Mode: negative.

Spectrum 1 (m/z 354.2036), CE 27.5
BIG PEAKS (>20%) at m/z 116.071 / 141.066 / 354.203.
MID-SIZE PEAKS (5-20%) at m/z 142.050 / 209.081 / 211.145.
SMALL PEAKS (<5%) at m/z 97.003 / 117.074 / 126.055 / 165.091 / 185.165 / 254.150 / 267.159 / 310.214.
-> Tentative composition C17H28N3O5-.

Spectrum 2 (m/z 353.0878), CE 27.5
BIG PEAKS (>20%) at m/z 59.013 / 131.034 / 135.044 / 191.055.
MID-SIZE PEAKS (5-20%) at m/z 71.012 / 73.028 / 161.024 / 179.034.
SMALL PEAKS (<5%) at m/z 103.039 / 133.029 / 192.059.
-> C16H17O9-; most likely C16H18O9 as [M-H]-. No structure assigned.

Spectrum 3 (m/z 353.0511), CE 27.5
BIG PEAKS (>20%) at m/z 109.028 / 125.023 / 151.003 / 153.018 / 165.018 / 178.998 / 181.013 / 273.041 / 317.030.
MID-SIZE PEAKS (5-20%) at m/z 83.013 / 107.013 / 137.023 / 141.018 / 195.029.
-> Losses from the precursor: 2 H2O to 317.030.

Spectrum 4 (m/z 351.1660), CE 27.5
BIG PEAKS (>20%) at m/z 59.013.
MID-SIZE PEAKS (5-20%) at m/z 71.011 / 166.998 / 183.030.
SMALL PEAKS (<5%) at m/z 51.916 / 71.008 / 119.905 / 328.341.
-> C15H27O9-; most likely C15H28O9 as [M-H]-. No structure assigned.

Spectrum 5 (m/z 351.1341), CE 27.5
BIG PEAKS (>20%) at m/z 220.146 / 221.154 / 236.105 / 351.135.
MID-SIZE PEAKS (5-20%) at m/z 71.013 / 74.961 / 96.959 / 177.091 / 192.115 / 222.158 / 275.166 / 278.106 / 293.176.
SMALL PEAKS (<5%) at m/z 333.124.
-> Unassigned.

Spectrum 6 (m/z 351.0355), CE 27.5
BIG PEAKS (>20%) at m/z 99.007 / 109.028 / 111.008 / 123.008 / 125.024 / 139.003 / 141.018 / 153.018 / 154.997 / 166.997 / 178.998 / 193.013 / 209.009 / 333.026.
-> Losses from the precursor: H2O to 333.026.

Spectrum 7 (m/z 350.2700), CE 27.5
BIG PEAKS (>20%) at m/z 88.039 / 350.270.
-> Tentative composition C21H36NO3-.

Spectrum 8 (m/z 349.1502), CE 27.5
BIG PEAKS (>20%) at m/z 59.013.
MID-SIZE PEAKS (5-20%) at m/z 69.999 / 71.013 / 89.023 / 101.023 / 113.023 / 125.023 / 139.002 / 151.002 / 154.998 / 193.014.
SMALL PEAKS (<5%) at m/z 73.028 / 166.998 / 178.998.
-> C15H25O9-; most likely C15H26O9 as [M-H]-. No structure assigned.

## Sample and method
Source given for the study: Indigofera bungeana
Acquired on: Q Exactive
Study: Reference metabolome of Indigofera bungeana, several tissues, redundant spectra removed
